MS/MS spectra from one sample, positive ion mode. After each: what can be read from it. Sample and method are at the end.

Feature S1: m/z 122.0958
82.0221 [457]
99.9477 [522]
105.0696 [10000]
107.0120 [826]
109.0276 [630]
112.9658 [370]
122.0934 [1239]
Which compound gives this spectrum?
The ion is C8H12N+. This scan alone may not settle the call. Estimated probability 0.95. Retention 3.7 min.
Assigned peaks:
  105.0696: C8H9+ loss of NH3

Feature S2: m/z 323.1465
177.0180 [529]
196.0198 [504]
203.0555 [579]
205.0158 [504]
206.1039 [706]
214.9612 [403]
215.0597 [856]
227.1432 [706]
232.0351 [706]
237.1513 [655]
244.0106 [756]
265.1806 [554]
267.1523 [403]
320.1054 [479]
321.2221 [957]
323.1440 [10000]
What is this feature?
Ion formula probably C15H24NaO6+. This ion alone may not settle the call. Retention 3.7 min.

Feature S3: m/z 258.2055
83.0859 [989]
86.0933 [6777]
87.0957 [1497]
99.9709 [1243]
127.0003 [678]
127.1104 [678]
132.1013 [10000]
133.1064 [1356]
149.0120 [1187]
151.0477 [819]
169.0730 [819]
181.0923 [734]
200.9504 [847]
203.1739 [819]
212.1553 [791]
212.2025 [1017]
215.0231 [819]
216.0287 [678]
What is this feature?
The ion is C14H28NO3+. This scan alone may not settle the call. Some main peaks are unassigned, so the spectrum may be mixed. Retention 3.7 min.

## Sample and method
Organism listed for the study: Homo sapiens
Mass spectrometer: maXis
Preparation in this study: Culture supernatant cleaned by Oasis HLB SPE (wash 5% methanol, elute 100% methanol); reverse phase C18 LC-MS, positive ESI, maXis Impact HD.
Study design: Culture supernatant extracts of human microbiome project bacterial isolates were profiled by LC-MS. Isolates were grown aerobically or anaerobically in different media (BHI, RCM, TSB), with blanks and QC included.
Setting: anaerobic
Method: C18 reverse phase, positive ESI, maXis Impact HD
Extract: SPE, 100% methanol elution
Material: culture supernatant
Strain: Lachnospiraceae sp. 5 1 57FAA
Medium: tryptic soy broth
Title: HMP cultures full set
